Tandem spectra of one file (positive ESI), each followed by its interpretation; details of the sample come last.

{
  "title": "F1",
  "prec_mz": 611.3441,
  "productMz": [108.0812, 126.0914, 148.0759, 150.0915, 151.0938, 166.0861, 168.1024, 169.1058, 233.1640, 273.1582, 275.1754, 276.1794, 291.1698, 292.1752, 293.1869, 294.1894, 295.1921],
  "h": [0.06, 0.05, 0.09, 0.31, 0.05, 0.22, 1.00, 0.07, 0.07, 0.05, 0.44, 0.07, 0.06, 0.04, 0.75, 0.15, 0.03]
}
Tentative composition C33H47N4O7+. Likely class: Tetrapyrroles and derivatives. Estimated probability 0.85. Eluted at 5.3 min.
Assigned peaks: 108.0812 C7H10N+; 126.0914 C7H12NO+; 148.0759 C9H10NO+; 150.0915 C9H12NO+; 166.0861 C9H12NO2+; 168.1024 C9H14NO2+; 233.1640 C14H21N2O+; 275.1754 C16H23N2O2+; 291.1698 C16H23N2O3+; 293.1869 C16H25N2O3+

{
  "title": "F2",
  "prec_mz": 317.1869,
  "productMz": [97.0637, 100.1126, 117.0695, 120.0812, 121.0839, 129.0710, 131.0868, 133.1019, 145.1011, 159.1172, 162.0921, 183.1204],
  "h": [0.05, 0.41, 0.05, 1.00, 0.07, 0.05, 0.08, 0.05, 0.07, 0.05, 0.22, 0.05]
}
Tentative composition C18H25N2O3+. Estimated probability 0.59. Eluted at 5.4 min.
Assigned peaks: 100.1126 C6H14N+; 117.0695 C9H9+; 120.0812 C8H10N+; 129.0710 C10H9+; 131.0868 C10H11+; 133.1019 C10H13+; 145.1011 C11H13+; 159.1172 C12H15+; 162.0921 C10H12NO+

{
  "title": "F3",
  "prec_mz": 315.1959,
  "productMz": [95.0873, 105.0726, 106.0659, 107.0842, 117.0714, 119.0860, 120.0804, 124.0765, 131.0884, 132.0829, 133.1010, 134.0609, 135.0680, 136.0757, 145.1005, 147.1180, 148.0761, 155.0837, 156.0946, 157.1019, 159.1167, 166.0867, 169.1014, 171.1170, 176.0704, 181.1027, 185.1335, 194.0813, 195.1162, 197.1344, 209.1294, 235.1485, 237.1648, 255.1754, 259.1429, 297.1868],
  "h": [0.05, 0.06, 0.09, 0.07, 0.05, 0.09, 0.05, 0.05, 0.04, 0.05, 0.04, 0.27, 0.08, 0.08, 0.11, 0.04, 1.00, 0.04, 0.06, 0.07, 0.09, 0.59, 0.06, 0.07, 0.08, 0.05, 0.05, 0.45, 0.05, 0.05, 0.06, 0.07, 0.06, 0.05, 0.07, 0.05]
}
Low-mass fragments fit 171.1170 C13H15+, 169.1014 C13H13+, 159.1167 C12H15+, 157.1019 C12H13+, 120.0804 C8H10N+, 119.0860 C9H11+, 106.0659 C7H8N+. Eluted at 4.5 min.

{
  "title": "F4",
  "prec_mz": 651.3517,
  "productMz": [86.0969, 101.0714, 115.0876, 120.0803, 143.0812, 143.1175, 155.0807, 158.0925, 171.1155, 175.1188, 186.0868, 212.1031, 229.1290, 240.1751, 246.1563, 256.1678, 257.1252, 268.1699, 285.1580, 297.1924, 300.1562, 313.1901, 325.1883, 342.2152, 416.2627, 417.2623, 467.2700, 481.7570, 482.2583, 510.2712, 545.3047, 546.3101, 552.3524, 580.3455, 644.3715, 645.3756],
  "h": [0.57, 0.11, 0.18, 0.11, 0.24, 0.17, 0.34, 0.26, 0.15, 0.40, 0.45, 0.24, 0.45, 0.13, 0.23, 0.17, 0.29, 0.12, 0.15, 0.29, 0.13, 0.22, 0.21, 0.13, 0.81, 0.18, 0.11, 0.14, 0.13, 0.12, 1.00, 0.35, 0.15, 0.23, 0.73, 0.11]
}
Low-mass fragments fit 158.0925 C6H12N3O2+, 143.0812 C6H11N2O2+, 120.0803 C8H10N+, 115.0876 C5H11N2O+, 101.0714 C4H9N2O+, 86.0969 C5H12N+. Often a marker: 86.0969 (leucine or isoleucine immonium); isomers are possible. Eluted at 3.9 min.

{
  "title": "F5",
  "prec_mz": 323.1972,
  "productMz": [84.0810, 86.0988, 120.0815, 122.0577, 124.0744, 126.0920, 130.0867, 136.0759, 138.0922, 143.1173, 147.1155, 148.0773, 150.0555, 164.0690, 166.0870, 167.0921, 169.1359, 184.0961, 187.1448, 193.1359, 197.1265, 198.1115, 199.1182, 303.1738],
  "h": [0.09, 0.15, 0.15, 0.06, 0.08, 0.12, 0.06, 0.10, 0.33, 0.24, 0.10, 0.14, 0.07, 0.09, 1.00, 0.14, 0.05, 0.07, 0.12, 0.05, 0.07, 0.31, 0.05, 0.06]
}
Tentative composition C17H27N2O4+. This spectrum alone may not be enough to confirm it. Estimated probability 0.66. Eluted at 3.7 min.
Assigned peaks: 84.0810 C5H10N+; 120.0815 C8H10N+; 126.0920 C7H12NO+; 130.0867 C6H12NO2+; 136.0759 C8H10NO+; 138.0922 C8H12NO+; 143.1173 C7H15N2O+; 150.0555 C8H8NO2+; 166.0870 C9H12NO2+; 184.0961 C9H14NO3+; 187.1448 C9H19N2O2+

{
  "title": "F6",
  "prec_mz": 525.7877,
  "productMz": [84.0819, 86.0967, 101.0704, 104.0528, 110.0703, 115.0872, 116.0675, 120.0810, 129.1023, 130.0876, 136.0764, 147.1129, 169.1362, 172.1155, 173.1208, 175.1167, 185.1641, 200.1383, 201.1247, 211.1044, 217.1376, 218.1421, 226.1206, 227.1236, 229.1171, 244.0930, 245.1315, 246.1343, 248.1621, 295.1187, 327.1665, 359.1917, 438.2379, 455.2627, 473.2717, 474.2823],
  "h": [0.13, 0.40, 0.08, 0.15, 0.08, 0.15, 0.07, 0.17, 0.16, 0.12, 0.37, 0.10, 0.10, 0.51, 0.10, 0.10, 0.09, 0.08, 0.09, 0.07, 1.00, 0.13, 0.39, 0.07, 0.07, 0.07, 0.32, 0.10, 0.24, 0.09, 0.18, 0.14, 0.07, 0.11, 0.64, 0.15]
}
Low-mass fragments fit 147.1129 C6H15N2O2+, 136.0764 C8H10NO+, 130.0876 C6H12NO2+, 120.0810 C8H10N+, 115.0872 C5H11N2O+, 101.0704 C4H9N2O+, 86.0967 C5H12N+, 84.0819 C5H10N+. Often a marker: 136.0764 (tyrosine immonium), 120.0810 (phenylalanine immonium), 86.0967 (leucine or isoleucine immonium); isomers are possible. Eluted at 3.6 min.

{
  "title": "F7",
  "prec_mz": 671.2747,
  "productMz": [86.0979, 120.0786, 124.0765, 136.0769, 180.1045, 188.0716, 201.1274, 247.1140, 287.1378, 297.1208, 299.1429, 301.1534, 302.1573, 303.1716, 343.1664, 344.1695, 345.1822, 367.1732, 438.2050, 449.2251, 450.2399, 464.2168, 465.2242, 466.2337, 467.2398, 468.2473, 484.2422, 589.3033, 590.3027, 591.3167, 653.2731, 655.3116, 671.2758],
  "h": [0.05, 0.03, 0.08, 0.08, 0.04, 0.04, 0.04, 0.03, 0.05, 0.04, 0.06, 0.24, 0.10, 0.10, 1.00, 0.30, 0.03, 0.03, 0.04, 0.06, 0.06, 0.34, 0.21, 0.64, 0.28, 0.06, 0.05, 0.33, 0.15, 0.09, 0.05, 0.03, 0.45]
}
Low-mass fragments fit 136.0769 C8H10NO+, 124.0765 C7H10NO+. Eluted at 4.3 min.

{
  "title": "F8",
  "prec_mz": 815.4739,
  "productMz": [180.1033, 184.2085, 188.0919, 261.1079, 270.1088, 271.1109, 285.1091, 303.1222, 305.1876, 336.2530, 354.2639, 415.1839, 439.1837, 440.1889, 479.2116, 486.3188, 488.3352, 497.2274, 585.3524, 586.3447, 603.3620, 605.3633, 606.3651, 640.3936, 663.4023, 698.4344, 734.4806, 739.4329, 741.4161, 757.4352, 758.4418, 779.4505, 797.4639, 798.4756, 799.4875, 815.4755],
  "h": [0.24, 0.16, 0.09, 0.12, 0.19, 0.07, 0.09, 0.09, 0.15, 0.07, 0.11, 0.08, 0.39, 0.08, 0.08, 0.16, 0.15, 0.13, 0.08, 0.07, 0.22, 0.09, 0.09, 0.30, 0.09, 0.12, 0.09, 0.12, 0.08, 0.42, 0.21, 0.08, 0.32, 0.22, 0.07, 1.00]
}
Mass differences fit H2O to 797.4639, 2 H2O to 779.4505. Eluted at 5.7 min.

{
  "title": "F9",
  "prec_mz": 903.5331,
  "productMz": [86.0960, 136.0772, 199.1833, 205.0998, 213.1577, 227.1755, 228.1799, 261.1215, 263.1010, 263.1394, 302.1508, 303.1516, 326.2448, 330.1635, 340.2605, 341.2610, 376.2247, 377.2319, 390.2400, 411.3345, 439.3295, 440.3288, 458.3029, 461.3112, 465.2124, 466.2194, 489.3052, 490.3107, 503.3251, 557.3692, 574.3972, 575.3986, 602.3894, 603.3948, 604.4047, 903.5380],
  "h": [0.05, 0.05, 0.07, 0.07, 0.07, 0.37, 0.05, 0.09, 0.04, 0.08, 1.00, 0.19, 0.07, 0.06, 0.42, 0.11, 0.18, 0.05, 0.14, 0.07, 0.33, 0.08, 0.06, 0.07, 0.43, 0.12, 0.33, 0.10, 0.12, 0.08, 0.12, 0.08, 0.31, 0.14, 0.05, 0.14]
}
Tentative composition C48H71N8O9+. Estimated probability 0.69. Eluted at 4.8 min.
Assigned peaks: 86.0960 C5H12N+; 227.1755 C12H23N2O2+; 263.1394 C14H19N2O3+; 302.1508 C16H20N3O3+; 326.2448 C17H32N3O3+; 330.1635 C9H24N5O8+; 340.2605 C18H34N3O3+; 411.3345 C22H43N4O3+; 440.3288 C27H42N3O2+; 903.5380 C48H71N8O9+ precursor

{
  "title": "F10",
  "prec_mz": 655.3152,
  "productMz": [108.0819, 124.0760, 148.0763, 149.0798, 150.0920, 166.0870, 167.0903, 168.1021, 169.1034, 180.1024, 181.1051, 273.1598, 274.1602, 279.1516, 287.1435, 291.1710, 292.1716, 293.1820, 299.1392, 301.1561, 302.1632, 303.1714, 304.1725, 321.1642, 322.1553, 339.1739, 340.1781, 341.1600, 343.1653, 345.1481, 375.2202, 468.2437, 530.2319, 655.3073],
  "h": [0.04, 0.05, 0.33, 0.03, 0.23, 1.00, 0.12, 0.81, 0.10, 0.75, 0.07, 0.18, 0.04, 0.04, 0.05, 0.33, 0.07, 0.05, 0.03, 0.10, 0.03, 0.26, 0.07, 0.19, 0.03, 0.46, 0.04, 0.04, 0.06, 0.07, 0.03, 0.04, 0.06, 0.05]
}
Low-mass fragments fit 150.0920 C9H12NO+. Eluted at 5.3 min.

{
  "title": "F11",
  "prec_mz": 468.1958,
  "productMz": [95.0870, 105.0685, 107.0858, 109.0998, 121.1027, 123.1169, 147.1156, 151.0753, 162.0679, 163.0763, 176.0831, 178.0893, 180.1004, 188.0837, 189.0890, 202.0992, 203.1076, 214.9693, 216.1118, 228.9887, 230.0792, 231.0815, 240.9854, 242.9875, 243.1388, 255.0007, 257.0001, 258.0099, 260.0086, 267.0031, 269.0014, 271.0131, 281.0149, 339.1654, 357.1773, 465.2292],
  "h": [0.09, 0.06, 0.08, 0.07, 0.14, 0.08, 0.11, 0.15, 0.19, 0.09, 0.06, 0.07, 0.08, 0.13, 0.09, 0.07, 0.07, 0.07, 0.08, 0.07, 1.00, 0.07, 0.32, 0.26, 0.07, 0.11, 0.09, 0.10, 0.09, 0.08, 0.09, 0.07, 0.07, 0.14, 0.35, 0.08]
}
Low-mass fragments fit 123.1169 C9H15+, 107.0858 C8H11+. Eluted at 5.4 min.

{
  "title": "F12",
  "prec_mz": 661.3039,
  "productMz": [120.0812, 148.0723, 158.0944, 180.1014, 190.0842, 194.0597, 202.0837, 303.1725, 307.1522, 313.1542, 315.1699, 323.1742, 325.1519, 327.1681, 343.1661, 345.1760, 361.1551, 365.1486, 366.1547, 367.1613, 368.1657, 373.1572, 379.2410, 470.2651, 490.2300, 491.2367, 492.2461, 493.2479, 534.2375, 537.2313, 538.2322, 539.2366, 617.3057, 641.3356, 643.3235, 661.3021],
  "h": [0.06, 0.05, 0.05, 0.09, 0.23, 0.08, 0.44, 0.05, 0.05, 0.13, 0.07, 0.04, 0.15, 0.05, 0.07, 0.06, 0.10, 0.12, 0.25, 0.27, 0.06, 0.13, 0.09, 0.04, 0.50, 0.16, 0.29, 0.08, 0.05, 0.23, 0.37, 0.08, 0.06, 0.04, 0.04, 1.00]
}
Low-mass fragments fit 120.0812 C8H10N+. Eluted at 4.6 min.

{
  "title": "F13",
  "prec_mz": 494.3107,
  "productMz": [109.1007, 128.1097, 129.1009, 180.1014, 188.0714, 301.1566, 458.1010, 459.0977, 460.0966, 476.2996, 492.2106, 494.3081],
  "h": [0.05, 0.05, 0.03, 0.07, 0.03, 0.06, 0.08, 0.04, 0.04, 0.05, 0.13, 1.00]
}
Mass differences fit H2O to 476.2996. Low-mass fragments fit 109.1007 C8H13+. Eluted at 4.9 min.

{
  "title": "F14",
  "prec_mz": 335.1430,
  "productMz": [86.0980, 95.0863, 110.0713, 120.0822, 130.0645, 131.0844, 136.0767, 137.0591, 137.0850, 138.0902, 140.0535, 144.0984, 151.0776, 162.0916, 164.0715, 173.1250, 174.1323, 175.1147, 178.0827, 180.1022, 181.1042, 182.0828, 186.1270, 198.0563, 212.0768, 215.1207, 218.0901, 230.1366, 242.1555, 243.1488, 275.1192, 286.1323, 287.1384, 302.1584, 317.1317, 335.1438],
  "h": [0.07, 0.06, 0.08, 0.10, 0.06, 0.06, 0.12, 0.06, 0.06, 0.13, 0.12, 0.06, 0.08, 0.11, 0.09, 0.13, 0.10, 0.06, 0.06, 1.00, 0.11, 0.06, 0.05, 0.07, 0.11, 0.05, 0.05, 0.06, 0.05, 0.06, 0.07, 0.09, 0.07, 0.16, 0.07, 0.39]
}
Low-mass fragments fit 136.0767 C8H10NO+, 110.0713 C5H8N3+, 95.0863 C7H11+. Eluted at 3.7 min.

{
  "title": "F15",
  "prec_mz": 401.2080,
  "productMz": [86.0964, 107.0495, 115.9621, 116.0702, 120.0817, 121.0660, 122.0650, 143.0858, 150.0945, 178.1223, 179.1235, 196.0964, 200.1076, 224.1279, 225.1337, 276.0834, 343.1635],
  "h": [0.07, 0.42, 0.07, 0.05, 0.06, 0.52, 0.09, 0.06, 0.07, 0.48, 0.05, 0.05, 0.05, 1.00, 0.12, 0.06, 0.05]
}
Ion C22H29N2O5+, likely [M+H]+ of C22H28N2O5; structure open. Estimated probability 0.75. Eluted at 4.2 min.
Assigned peaks: 86.0964 C5H12N+; 107.0495 C7H7O+; 116.0702 C5H10NO2+; 120.0817 C8H10N+; 121.0660 C8H9O+; 143.0858 C11H11+; 178.1223 C11H16NO+; 196.0964 C10H14NO3+; 200.1076 C13H14NO+; 224.1279 C12H18NO3+

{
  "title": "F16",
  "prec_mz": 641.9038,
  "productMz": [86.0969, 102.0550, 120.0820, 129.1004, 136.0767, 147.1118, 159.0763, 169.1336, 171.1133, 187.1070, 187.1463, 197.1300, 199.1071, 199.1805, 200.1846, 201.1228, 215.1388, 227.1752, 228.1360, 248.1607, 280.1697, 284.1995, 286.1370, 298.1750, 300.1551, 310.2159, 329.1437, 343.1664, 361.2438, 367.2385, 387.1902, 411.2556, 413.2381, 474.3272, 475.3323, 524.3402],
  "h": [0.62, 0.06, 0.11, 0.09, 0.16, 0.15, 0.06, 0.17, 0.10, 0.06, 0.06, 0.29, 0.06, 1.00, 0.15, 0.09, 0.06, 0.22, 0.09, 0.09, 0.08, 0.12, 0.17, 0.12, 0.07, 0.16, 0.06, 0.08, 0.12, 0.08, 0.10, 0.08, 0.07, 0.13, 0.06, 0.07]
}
Low-mass fragments fit 159.0763 C6H11N2O3+, 136.0767 C8H10NO+, 120.0820 C8H10N+, 102.0550 C4H8NO2+, 86.0969 C5H12N+. Often a marker: 136.0767 (tyrosine immonium), 86.0969 (leucine or isoleucine immonium); isomers are possible. Eluted at 4.1 min.

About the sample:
Species: Kyphosus
Acquired on: maXis
Preparation in this study: Digesta homogenized in 50% MeOH/H2O (1:20 w/v), extracted at 4 C, dried, reconstituted with sulfadimethoxine internal standard. Kinetex polar C18 column, water/acetonitrile with 0.1% formic acid, Bruker maXis HD qToF, ESI positive, DDA.
Extract: 50% MeOH/H2O
Gut section: hindgut 2
Material: gut digesta
Method: polar C18, ESI positive, DDA, maXis HD
Project: Fishgut Samples from Kona June 2019
Accession: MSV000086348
